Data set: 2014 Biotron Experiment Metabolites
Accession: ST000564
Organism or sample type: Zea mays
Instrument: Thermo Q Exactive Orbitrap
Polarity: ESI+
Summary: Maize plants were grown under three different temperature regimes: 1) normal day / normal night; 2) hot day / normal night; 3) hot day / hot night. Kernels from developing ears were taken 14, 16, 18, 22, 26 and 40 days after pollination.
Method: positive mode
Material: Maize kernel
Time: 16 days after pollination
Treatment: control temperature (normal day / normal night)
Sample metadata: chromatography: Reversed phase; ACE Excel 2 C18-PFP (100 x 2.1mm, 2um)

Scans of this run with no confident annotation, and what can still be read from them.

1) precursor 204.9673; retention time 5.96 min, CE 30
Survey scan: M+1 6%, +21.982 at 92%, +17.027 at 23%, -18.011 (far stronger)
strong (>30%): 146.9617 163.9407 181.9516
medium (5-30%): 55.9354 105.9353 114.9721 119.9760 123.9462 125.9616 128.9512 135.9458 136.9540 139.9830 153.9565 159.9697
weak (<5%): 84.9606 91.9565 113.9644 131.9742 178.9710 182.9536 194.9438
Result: Likely inorganic or metal-containing ion. Confidence 0.80.

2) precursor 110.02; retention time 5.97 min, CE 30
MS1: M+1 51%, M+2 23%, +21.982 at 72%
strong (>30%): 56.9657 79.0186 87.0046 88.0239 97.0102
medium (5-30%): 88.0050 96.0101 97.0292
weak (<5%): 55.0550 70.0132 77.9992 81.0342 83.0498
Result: Unassigned.

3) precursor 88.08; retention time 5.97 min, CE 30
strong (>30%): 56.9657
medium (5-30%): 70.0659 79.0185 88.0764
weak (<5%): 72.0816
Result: Unassigned.

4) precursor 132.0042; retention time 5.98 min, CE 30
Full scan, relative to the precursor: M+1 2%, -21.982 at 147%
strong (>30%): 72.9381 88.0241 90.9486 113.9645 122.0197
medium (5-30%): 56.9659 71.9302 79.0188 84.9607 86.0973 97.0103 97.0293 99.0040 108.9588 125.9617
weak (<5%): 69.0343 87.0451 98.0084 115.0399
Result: Unknown.

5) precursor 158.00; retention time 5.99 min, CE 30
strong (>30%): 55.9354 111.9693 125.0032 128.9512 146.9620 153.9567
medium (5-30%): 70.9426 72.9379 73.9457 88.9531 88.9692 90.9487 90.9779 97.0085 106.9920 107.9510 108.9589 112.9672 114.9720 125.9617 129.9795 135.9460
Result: Likely inorganic or metal-containing ion. Confidence 0.80.

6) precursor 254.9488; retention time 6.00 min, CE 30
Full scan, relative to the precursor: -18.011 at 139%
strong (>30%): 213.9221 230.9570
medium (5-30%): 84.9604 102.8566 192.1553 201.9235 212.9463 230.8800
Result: Likely inorganic or metal-containing ion. Confidence 0.65.

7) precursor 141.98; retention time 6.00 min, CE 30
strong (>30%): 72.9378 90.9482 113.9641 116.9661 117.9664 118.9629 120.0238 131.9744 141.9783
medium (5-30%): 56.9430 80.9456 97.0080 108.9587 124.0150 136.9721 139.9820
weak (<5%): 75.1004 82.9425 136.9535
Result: Likely inorganic or metal-containing ion. Confidence 0.80. The spectrum may be mixed.

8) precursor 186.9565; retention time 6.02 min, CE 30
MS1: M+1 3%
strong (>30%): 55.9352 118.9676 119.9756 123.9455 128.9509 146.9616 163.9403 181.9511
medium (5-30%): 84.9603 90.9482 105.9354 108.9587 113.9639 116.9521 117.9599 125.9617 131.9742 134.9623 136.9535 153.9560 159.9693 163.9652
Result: Likely inorganic or metal-containing ion. Confidence 0.80.

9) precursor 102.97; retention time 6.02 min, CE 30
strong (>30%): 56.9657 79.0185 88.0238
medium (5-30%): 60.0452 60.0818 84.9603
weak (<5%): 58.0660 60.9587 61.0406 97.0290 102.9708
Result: Reads as calcium adduct ion (CaC2H2NNa+). Confidence 0.53. The spectrum may be mixed.

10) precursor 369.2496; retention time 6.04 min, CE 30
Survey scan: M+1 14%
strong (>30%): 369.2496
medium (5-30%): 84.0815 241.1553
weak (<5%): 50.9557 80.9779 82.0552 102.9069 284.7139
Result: Small ions: 84.0815 C5H10N+. Possible markers: 84.0815 (lysine or pipecolate immonium).

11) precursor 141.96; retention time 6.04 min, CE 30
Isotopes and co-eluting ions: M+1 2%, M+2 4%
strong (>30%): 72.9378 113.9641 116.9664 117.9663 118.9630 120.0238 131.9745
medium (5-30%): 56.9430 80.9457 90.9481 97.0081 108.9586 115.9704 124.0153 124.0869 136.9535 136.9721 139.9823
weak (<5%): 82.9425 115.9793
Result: Likely inorganic or metal-containing ion. Confidence 0.80.

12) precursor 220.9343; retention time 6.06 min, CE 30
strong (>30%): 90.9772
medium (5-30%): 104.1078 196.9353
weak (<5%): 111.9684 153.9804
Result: Likely inorganic or metal-containing ion. Confidence 0.65.

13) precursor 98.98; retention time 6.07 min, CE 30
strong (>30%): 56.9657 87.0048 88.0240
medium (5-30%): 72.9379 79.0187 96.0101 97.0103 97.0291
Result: Unassigned.

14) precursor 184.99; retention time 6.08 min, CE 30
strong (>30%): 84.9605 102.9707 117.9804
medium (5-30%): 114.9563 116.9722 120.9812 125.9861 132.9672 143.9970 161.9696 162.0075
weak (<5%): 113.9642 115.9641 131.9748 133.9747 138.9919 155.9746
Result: Likely inorganic or metal-containing ion. Confidence 0.80.

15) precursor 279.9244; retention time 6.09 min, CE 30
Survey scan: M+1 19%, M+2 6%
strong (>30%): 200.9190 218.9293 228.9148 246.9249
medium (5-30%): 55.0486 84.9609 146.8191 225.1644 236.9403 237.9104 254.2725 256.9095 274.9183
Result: Likely inorganic or metal-containing ion. Confidence 0.80.
